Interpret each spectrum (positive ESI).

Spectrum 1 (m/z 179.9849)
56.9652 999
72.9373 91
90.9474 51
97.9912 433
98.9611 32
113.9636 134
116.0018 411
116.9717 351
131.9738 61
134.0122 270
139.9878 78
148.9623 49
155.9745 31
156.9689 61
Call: Likely inorganic or metal-containing ion. Estimated probability 0.80. Eluted at 5.6 min.

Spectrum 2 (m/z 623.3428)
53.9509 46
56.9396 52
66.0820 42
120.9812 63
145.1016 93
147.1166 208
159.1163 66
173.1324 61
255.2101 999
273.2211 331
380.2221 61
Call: Likely formula C33H50O11 ([M+H]+, ion C33H51O11+). Estimated probability 0.83. Eluted at 5.4 min.
Peaks: 273.2211: C19H29O+; 255.2101: C19H27+; 173.1324: C13H17+; 159.1163: C12H15+; 147.1166: C11H15+; 145.1016: C11H13+

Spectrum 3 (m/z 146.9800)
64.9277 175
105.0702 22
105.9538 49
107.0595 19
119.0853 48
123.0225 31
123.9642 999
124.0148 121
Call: Likely inorganic or metal-containing ion. A better scan would help confirm this. Estimated probability 0.67. Eluted at 5.8 min.

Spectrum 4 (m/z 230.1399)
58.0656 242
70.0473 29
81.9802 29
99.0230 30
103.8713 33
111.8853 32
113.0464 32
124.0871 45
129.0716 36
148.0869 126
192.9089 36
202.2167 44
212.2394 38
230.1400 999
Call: Likely formula C12H15N5 ([M+H]+, ion C12H16N5+). A better scan would help confirm this. Estimated probability 0.83. Eluted at 5.5 min.
Peaks: 230.1400: C12H16N5+ (precursor); 148.0869: C8H10N3+ loss of C4H6N2; 124.0871: C6H10N3+ loss of C6H6N2; 58.0656: C3H8N+ loss of C9H8N4

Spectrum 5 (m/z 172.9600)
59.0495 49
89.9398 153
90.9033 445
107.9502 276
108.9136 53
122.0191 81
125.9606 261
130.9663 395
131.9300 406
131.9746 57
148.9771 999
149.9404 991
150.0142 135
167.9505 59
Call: Likely inorganic or metal-containing ion. Estimated probability 0.80. Eluted at 5.7 min.

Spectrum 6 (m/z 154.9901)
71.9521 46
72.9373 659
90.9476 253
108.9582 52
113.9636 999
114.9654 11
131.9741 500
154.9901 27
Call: Likely inorganic or metal-containing ion. Estimated probability 0.80. Eluted at 5.7 min.

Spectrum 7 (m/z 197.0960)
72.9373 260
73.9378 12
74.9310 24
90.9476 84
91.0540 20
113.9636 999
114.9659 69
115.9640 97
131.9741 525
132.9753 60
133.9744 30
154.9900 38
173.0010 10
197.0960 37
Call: Ion formula C14H13O+; adduct and structure open. May be an in-source fragment. Some main peaks are unassigned, so the spectrum may be mixed. Eluted at 5.6 min.

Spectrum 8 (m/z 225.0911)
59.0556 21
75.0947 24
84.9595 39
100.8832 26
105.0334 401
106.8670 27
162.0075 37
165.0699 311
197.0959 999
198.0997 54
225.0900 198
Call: [M+H-H2O]+ of C15H14O3; best candidate, uncertain: methyl 2-hydroxy-2,2-diphenylacetate, COC(=O)C(O)(c1ccccc1)c1ccccc1. Estimated probability 0.68. Eluted at 5.6 min.
Peaks: 225.0900: C15H13O2+ (precursor); 197.0959: C14H13O+ loss of CO; 165.0699: C13H9+ loss of C2H4O2; 105.0334: C7H5O+ loss of C8H8O
Possible structures for C15H14O3 [M+H-H2O]+ (probability): methyl 2-hydroxy-2,2-diphenylacetate, COC(=O)C(O)(c1ccccc1)c1ccccc1: 0.68; something else: 0.32

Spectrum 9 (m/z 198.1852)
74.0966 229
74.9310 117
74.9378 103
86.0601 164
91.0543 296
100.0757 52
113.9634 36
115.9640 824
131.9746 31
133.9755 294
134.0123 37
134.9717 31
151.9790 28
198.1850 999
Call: Tentative composition C12H24NO+. A better scan would help confirm this. Eluted at 5.5 min.

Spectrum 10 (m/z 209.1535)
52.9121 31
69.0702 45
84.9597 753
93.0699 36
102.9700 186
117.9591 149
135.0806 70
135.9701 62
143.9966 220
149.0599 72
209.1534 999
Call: Tentative composition C13H21O2+. A better scan would help confirm this. Some main peaks are unassigned, so the spectrum may be mixed. Eluted at 5.7 min.

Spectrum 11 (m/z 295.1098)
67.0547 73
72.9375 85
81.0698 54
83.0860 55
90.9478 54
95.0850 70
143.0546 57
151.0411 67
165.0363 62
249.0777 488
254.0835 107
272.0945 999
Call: Probably not a sample metabolite as such: iron adduct ion, FeC13H23N2O2+. Estimated probability 0.70. Eluted at 5.4 min.

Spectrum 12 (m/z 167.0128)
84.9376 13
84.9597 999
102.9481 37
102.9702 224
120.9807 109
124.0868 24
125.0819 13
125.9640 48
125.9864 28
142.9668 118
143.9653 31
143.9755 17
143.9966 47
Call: Likely inorganic or metal-containing ion. Estimated probability 0.80. Eluted at 5.8 min.

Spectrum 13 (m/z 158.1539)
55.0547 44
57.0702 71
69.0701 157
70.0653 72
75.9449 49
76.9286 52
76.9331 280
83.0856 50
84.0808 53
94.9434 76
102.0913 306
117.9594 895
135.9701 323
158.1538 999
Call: Likely formula C9H19NO ([M+H]+, ion C9H20NO+). Eluted at 5.7 min.

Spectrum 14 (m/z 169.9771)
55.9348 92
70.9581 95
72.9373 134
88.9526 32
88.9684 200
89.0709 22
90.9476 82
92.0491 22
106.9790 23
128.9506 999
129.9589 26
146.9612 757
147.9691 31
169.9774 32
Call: Likely inorganic or metal-containing ion. Estimated probability 0.80. Eluted at 5.5 min.

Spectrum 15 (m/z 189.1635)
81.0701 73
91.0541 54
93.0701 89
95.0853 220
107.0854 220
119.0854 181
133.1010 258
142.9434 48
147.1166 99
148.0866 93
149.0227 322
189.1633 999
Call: Ion formula C14H21+; adduct and structure open. Estimated probability 1.00. Eluted at 5.5 min.
Peaks: 189.1633: C14H21+ (precursor); 147.1166: C11H15+ loss of C3H6; 133.1010: C10H13+ loss of C4H8; 119.0854: C9H11+ loss of C5H10; 107.0854: C8H11+ loss of C6H10; 95.0853: C7H11+ loss of C7H10; 93.0701: C7H9+ loss of C7H12; 91.0541: C7H7+ loss of C7H14; 81.0701: C6H9+ loss of C8H12

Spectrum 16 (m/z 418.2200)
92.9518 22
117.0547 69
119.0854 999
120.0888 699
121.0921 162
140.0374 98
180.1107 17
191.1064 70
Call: Low-mass fragments fit 119.0854 C9H11+, 117.0547 C5H9O3+. Eluted at 5.6 min.

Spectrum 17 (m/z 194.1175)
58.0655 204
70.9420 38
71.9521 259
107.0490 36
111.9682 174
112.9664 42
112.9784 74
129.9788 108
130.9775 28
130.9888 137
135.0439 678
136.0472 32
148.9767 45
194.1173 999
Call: Likely formula C11H16NO2 ([M]+, ion C11H16NO2+). Estimated probability 0.81. Eluted at 5.7 min.
Peaks: 194.1173: C11H16NO2+ (precursor); 135.0439: C8H7O2+ loss of C3H9N; 107.0490: C7H7O+ loss of C4H9NO; 58.0655: C3H8N+ loss of C8H8O2
Possible structures for C11H16NO2 [M]+ (probability): (4-carboxyphenyl)methyl-trimethylazanium, C[N+](C)(C)Cc1ccc(C(=O)O)cc1: 0.48; (3-carboxyphenyl)methyl-trimethylazanium, C[N+](C)(C)Cc1cccc(C(=O)O)c1: 0.03; something else: 0.49

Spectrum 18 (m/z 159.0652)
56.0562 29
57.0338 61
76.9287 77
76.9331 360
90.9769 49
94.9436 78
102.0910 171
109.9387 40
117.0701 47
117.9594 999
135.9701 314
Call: Likely inorganic or metal-containing ion. Estimated probability 0.80. Eluted at 5.9 min.

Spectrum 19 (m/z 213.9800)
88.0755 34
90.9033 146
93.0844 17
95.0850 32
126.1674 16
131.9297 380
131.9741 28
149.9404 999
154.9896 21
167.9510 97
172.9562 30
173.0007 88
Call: Likely inorganic or metal-containing ion. Estimated probability 0.80. Eluted at 5.5 min.

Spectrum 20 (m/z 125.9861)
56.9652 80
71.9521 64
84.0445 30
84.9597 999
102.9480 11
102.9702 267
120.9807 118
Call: Probably not a sample metabolite as such: calcium adduct ion, CaC3H4NO2+. Estimated probability 0.65. Eluted at 5.9 min.

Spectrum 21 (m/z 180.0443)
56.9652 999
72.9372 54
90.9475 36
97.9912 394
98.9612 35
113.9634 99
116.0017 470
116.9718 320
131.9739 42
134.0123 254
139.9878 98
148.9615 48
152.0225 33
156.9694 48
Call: Probably not a sample metabolite as such: calcium adduct ion, CaC6H10N3O+. Estimated probability 0.94. Eluted at 6.0 min.

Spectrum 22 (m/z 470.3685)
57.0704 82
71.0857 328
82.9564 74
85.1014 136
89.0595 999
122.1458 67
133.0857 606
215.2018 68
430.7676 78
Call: [M+NH4]+ of C23H48O8; a weak lead is CCCCCCCCCOCCOCCOCCOCCOCCOCCOCCO or something close to it. Estimated probability 0.52. Eluted at 5.9 min.
Peaks: 133.0857: C6H13O3+; 89.0595: C4H9O2+; 85.1014: C6H13+; 71.0857: C5H11+; 57.0704: C4H9+
Possible structures for C23H48O8 [M+NH4]+ (probability): CCCCCCCCCOCCOCCOCCOCCOCCOCCOCCO: 0.41; CCC(C)CCCCCOCCOCCOCCOCCOCCOCCOCCO (in silico): 0.03; CC(C)CCCCCCOCCOCCOCCOCCOCCOCCOCCO (in silico): 0.03; something else: 0.53

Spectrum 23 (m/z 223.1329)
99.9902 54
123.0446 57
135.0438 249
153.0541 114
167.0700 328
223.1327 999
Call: Likely formula C13H18O3 ([M+H]+, ion C13H19O3+). Estimated probability 0.76. Eluted at 6.0 min.
Peaks: 223.1327: C13H19O3+ (precursor); 167.0700: C9H11O3+ loss of C4H8; 153.0541: C8H9O3+ loss of C5H10; 135.0438: C8H7O2+ loss of C5H12O; 123.0446: C7H7O2+ loss of C6H12O
Possible structures for C13H18O3 [M+H]+ (probability): COCc1cc(O)c(CC=C(C)C)c(O)c1 (in silico): 0.06; 2-methoxy-5-methyl-6-all-trans-polyprenylhydroquinone, COc1cc(O)c(C)c(CC=C(C)C)c1O: 0.04; something else: 0.90

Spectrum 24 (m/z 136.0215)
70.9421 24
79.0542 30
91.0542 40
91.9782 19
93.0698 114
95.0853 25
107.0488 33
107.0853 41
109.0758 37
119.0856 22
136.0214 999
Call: No confident match or formula. Eluted at 5.4 min.

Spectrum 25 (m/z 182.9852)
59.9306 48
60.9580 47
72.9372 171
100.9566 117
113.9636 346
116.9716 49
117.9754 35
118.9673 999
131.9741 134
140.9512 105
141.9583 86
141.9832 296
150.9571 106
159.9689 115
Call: Likely inorganic or metal-containing ion. Estimated probability 0.80. Eluted at 5.7 min.

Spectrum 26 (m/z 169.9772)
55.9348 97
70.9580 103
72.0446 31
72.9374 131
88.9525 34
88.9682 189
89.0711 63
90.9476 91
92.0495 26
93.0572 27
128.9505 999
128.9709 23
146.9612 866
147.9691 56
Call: Likely inorganic or metal-containing ion. Estimated probability 0.80. Eluted at 6.1 min.

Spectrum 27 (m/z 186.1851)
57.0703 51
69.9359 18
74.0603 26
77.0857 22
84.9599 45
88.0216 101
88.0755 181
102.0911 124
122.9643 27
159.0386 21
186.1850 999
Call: [M+H]+ of C11H23NO; a weak lead is undecanamide, CCCCCCCCCCC(N)=O or something close to it. Estimated probability 0.64. Eluted at 5.5 min.
Peaks: 186.1850: C11H24NO+ (precursor); 102.0911: C5H12NO+ loss of C6H12; 88.0755: C4H10NO+ loss of C7H14; 74.0603: C3H8NO+ loss of C8H16; 57.0703: C4H9+ loss of C7H15NO
Possible structures for C11H23NO [M+H]+ (probability): undecanamide, CCCCCCCCCCC(N)=O: 0.64; something else: 0.36

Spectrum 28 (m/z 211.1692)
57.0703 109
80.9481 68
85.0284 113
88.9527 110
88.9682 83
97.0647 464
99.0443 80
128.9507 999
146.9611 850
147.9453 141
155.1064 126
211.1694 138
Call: Ion formula C13H23O2+; adduct and structure open. A better scan would help confirm this. Some main peaks are unassigned, so the spectrum may be mixed. Eluted at 5.7 min.

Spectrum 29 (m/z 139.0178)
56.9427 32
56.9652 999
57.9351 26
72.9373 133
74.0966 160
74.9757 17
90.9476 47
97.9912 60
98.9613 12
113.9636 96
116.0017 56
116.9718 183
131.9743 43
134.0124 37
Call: Likely inorganic or metal-containing ion. Estimated probability 0.80. Eluted at 5.8 min.

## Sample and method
Organism: Homo sapiens
Instrument: Q Exactive
Time: Visit1
Clinical group: sleep deprivation
Sampling clock time: 11:15
Material: blood plasma
Method: C18 positive mode Q Exactive
Extract: methanol-water (4:1)
Project: ONR Primary - Human-Plasma
